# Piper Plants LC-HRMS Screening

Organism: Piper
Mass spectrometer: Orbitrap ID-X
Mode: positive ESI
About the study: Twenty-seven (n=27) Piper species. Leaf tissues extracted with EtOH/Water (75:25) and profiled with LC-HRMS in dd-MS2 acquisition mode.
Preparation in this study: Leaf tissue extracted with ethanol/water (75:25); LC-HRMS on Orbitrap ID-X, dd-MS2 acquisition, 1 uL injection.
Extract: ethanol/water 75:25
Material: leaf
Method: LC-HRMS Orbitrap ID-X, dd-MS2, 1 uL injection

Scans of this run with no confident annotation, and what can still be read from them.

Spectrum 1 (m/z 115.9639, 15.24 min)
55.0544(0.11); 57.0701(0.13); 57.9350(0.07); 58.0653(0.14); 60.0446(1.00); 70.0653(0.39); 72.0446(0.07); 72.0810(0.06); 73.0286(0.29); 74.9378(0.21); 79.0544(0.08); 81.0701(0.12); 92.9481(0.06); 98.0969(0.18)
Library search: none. No confident formula.

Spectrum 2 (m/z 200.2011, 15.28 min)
55.0540(0.31) <C4H7+>; 57.0697(0.95) <C4H9+>; 60.0441(0.15) <C2H6NO+>; 67.0540(0.18) <C5H7+>; 69.0696(0.14) <C5H9+>; 74.0598(0.32) <C3H8NO+>; 74.0962(0.15) <C4H12N+>; 76.9327(0.29); 81.0697(0.29) <C6H9+>; 88.0753(1.00) <C4H10NO+>; 95.0851(0.29) <C7H11+>; 102.0910(0.44) <C5H12NO+ (C7H14 lost)>; 117.9592(0.25); 200.2009(0.30) <C12H26NO+ (precursor)>
Tentatively Dodecanamide, CCCCCCCCCCCC(N)=O or a related isomer (C12H25NO, [M+H]+). Estimated probability 0.51.
Structure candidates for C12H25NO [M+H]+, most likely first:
Dodecanamide, CCCCCCCCCCCC(N)=O 43%
other 57%

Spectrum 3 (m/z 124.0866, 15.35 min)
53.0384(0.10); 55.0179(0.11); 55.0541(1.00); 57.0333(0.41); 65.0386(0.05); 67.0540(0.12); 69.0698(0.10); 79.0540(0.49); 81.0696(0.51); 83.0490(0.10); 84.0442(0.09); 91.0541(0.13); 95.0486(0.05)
C6H10N3+; most likely C6H9N3 as [M+H]+. No structure assigned.

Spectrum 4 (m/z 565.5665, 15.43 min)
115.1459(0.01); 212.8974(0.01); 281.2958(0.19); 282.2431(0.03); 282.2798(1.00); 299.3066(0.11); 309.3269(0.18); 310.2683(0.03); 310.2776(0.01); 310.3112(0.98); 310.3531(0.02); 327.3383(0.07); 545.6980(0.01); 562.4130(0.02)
Composition C36H73N2O2+; not identified further.

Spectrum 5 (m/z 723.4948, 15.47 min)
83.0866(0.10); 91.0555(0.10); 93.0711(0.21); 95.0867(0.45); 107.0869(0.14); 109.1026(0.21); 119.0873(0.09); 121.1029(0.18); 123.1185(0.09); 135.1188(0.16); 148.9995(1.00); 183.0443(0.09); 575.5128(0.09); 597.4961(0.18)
Best ion formula, uncertain: C39H73NaO8P+.

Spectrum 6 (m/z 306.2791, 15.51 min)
67.0538(0.26) <C5H7+>; 69.0694(0.22) <C5H9+>; 70.0647(0.25) <C4H8N+>; 72.0803(0.71) <C4H10N+>; 79.0538(0.14) <C6H7+>; 81.0330(0.47) <C5H5O+>; 81.0694(0.29) <C6H9+>; 83.0851(0.13) <C6H11+>; 95.0487(0.25) <C6H7O+>; 95.0851(0.24) <C7H11+>; 97.1007(0.10) <C7H13+>; 98.0596(1.00) <C5H8NO+>; 109.1007(0.12) <C8H13+>; 306.2793(0.94) <C20H36NO+ (precursor)>
Tentatively the lipid FA 16:2 amide of pyrrolidine (C20H35NO, [M+H]+). Estimated probability 0.51.

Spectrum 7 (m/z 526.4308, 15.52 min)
87.0436(0.05) <C4H7O2+>; 89.0594(1.00); 90.0628(0.13); 100.0558(0.02); 133.0858(0.48); 134.0893(0.14); 150.1342(0.02); 177.1123(0.05); 178.1163(0.04); 192.0999(0.03); 210.1109(0.04)
C27H60NO8+; most likely C27H56O8 as [M+NH4]+. No structure assigned. Likely class: Organooxygen compounds. Estimated probability 0.89.
Structure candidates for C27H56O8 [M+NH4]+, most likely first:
CCCCCCCCCCCCCOCCOCCOCCOCCOCCOCCOCCO 18%
CCCCCCCCCCCC(C)OCCOCCOCCOCCOCCOCCOCCO (in silico) 6%
other 76%

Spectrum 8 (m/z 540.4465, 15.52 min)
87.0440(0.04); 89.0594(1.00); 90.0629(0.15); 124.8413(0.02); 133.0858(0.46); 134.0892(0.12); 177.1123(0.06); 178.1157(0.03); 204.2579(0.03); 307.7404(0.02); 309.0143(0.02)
C28H62NO8+; most likely C28H58O8 as [M+NH4]+. No structure assigned. Estimated probability 0.89.
Structure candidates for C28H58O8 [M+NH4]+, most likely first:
CCCCCCCCCCCCCCOCCOCCOCCOCCOCCOCCOCCO 21%
CCCCCCCCCCCCC(C)OCCOCCOCCOCCOCCOCCOCCO (in silico) 8%
other 71%

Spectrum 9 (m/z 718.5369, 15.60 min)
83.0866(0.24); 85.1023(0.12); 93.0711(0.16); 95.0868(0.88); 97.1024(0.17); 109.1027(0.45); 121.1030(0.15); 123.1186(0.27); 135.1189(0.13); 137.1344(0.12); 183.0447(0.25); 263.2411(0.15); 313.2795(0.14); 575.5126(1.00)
Best ion formula, uncertain: C39H77NO8P+.

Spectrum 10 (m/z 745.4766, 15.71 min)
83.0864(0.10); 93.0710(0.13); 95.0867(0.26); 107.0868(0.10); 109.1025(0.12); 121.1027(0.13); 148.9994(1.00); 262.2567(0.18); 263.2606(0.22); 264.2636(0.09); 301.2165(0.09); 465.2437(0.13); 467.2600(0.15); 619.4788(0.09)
Composition C41H71NaO8P+; not identified further. Another ion of the same compound would help confirm this.

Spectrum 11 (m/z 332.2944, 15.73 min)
67.0540(0.17) <C5H7+>; 70.0648(0.15) <C4H8N+>; 72.0805(0.41) <C4H10N+>; 79.0540(0.24) <C6H7+>; 81.0696(0.20) <C6H9+>; 91.0539(0.11) <C7H7+>; 93.0696(0.15) <C7H9+>; 95.0853(0.15) <C7H11+>; 98.0598(1.00) <C5H8NO+>; 107.0853(0.13) <C8H11+>; 121.1010(0.19) <C9H13+>; 126.0912(0.25) <C7H12NO+>; 135.1167(0.09) <C10H15+>; 332.2947(0.12) <C22H38NO+ (precursor)>
C22H38NO+; most likely C22H37NO as [M+H]+. No structure assigned. Estimated probability 0.93.

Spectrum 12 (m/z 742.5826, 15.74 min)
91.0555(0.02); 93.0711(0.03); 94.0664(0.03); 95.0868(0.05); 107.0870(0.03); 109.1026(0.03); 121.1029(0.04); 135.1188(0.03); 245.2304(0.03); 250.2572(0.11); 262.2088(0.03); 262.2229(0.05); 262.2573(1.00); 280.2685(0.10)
Best ion formula, uncertain: C42H80NO9+. Some main peaks are unassigned, so the spectrum may be mixed.

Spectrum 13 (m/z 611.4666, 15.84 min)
81.0696(1.00) <C6H9+>; 93.0696(0.71) <C7H9+>; 95.0853(0.90) <C7H11+>; 107.0852(0.56) <C8H11+>; 119.0853(0.69) <C9H11+>; 121.1010(0.57) <C9H13+>; 133.1010(0.62) <C10H13+>; 147.1168(0.58) <C11H15+>; 159.1167(0.66) <C12H15+>; 259.2059(0.69) <C18H27O+>; 282.2797(0.81); 283.2833(0.78); 310.3123(0.62); 311.3145(0.87)
Composition C39H63O5+; not identified further. This scan alone may not settle the call. Estimated probability 0.96.

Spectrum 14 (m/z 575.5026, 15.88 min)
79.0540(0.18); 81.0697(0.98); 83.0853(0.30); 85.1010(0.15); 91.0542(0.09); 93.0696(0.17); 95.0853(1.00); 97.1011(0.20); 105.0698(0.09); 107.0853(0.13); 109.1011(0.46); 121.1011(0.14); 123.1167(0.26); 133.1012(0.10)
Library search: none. Ranked ion formulas (unconfirmed): C37H67O4+ (94% of fragment height). Assuming C37H67O4+: fragments: 133.1012 C10H13+, 123.1167 C9H15+, 121.1011 C9H13+, 109.1011 C8H13+, 107.0853 C8H11+, 105.0698 C8H9+, 97.1011 C7H13+, 95.0853 C7H11+, 93.0696 C7H9+, 91.0542 C7H7+, 85.1010 C6H13+, 83.0853 C6H11+, 81.0697 C6H9+, 79.0540 C6H7+.

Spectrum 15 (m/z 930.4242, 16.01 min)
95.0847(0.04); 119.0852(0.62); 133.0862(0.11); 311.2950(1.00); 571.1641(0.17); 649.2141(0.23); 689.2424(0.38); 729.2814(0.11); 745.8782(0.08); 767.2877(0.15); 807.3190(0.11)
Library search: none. No confident formula. Fragments with one fitting formula: 133.0862 C6H13O3+, 119.0852 C9H11+.

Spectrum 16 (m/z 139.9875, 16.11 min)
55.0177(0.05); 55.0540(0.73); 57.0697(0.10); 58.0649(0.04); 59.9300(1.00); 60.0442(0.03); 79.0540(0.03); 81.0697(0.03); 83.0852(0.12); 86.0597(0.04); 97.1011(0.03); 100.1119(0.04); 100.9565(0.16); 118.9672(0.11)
Reads as inorganic or metal-containing ion. This scan alone may not settle the call. Estimated probability 0.73.

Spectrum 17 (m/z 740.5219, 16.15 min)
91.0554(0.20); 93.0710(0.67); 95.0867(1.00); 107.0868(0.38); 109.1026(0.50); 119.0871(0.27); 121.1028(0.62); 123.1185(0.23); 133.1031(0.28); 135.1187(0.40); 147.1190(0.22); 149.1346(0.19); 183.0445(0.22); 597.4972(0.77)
Composition C41H75NO8P+; not identified further.

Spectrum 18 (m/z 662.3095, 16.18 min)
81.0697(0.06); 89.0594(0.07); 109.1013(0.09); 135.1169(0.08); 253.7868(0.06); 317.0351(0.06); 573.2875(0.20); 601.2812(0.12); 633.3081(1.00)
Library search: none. No confident formula. Fragments with one fitting formula: 135.1169 C10H15+, 109.1013 C8H13+, 89.0594 C4H9O2+, 81.0697 C6H9+.

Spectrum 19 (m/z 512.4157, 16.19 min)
73.0649(0.01); 73.1065(0.01); 87.0445(0.03); 89.0600(1.00) <C4H9O2+>; 133.0867(0.53); 154.1236(0.12); 157.0161(0.01); 171.1503(0.10); 177.1136(0.07); 222.1656(0.01); 261.8274(0.01); 283.1776(0.02); 322.0745(0.01); 327.2063(0.02)
Tentatively Dodecylheptaglycol, CCCCCCCCCCCCOCCOCCOCCOCCOCCOCCOCCO or a related isomer (C26H54O8, [M+NH4]+). Likely class: Organooxygen compounds. This scan alone may not settle the call. Estimated probability 0.58.
Structure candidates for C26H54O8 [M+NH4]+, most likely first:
Dodecylheptaglycol, CCCCCCCCCCCCOCCOCCOCCOCCOCCOCCOCCO 58%
other 42%

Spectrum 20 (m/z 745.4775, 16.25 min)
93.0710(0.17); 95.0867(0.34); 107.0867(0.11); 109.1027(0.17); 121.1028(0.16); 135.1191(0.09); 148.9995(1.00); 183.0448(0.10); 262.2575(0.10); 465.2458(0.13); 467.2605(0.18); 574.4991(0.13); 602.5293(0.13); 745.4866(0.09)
Best ion formula, uncertain: C41H71NaO8P+. Another ion of the same compound would help confirm this.

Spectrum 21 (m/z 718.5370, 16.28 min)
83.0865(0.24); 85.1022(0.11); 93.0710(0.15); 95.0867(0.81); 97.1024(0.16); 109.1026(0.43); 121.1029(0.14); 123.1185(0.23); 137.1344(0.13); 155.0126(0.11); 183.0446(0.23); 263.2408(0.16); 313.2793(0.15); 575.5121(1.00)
Best ion formula, uncertain: C39H77NO8P+.

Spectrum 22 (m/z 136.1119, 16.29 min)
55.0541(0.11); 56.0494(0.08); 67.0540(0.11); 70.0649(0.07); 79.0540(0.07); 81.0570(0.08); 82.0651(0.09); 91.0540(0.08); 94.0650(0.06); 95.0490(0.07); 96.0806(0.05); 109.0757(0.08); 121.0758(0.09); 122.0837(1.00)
Best ion formula, uncertain: C9H14N+. Some main peaks are unassigned, so the spectrum may be mixed.

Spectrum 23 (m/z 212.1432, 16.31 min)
67.0542(0.05) <C5H7+>; 79.0542(0.06) <C6H7+>; 81.0698(0.04) <C6H9+>; 93.0699(0.06) <C7H9+>; 94.0650(0.20) <C6H8N+>; 95.0493(0.04); 110.0598(0.10); 119.0602(0.23); 119.0852(0.04) <C9H11+ (C6H7N lost)>; 124.0752(0.06); 182.0965(0.03) <C13H12N+ (C2H6 lost)>; 196.1123(0.07) <C14H14N+ (CH4 lost)>; 197.1206(0.06); 212.1434(1.00) <C15H18N+ (precursor)>
Best ion formula, uncertain: C15H18N+. Estimated probability 0.70.

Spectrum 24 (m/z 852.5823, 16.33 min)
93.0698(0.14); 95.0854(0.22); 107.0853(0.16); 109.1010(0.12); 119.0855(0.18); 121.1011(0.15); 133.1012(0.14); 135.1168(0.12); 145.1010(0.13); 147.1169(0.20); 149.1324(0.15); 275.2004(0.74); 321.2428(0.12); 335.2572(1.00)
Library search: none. No confident formula. Fragments with one fitting formula: 149.1324 C11H17+, 147.1169 C11H15+, 145.1010 C11H13+, 135.1168 C10H15+, 133.1012 C10H13+, 121.1011 C9H13+, 119.0855 C9H11+, 109.1010 C8H13+, 107.0853 C8H11+, 95.0854 C7H11+, 93.0698 C7H9+.

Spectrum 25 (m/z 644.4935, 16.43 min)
87.0433(0.07) <C4H7O2+>; 89.0591(1.00) <C4H9O2+>; 133.0853(0.44) <C6H13O3+>; 177.1120(0.05) <C8H17O4+>; 225.9706(0.03); 292.2583(0.03); 468.9168(0.03); 540.2445(0.07)
C32H70NO11+; most likely C32H66O11 as [M+NH4]+. No structure assigned. Likely class: Organooxygen compounds. Estimated probability 0.87.
Structure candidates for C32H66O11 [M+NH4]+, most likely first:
CCCCCCCCCCCCOCCOCCOCCOCCOCCOCCOCCOCCOCCOCCO 24%
CC(C)CC(C)CC(CC(C)C)OCCOCCOCCOCCOCCOCCOCCOCCOCCOCCO 6%
CCCCCCCCCCC(C)OCCOCCOCCOCCOCCOCCOCCOCCOCCOCCO (in silico) 4%
other 66%

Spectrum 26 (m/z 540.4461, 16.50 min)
87.0435(0.05) <C4H7O2+>; 89.0592(1.00); 103.0382(0.03); 133.0853(0.50); 177.1117(0.05); 281.2935(0.03); 282.2784(0.08) <C18H36NO+>; 282.3033(0.03); 283.2822(0.31); 284.2852(0.34); 285.2885(0.15); 300.3083(0.04); 301.3114(0.04); 327.2000(0.02)
Tentatively CCCCCCCCCCCCCCOCCOCCOCCOCCOCCOCCOCCO or a related isomer (C28H58O8, [M+NH4]+). This scan alone may not settle the call. Estimated probability 0.51.
Structure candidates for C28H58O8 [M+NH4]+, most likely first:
CCCCCCCCCCCCCCOCCOCCOCCOCCOCCOCCOCCO 51%
other 49%

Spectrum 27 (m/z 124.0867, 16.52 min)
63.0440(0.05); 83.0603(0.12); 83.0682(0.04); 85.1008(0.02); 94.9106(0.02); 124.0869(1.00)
Composition C6H10N3+; not identified further.

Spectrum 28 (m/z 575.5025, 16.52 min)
79.0540(0.22) <C6H7+>; 81.0696(0.90) <C6H9+>; 83.0853(0.26) <C6H11+>; 85.1007(0.14) <C6H13+>; 93.0696(0.18) <C7H9+>; 95.0853(1.00) <C7H11+>; 97.1010(0.17) <C7H13+>; 107.0852(0.14) <C8H11+>; 109.1009(0.43) <C8H13+>; 121.1012(0.09) <C9H13+>; 123.1164(0.17) <C9H15+>; 133.1007(0.12) <C10H13+>; 147.1170(0.09) <C11H15+>; 284.2670(0.11)
Best ion formula, uncertain: C37H67O4+. This spectrum alone may not be enough to confirm it. Estimated probability 0.73.

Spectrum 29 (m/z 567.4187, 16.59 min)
81.0701(0.47) <C6H9+>; 93.0702(0.51) <C7H9+>; 95.0859(0.34) <C7H11+>; 105.0703(0.90) <C8H9+>; 107.0860(0.55) <C8H11+>; 109.1016(0.44) <C8H13+>; 119.0861(1.00) <C9H11+>; 121.1017(0.80) <C9H13+>; 133.1018(0.76) <C10H13+>; 145.1021(0.85); 147.1177(0.65); 157.1020(0.52); 159.1177(0.41); 173.1338(0.31)
Best ion formula, uncertain: C40H55O2+. This spectrum alone may not be enough to confirm it. Estimated probability 0.67.
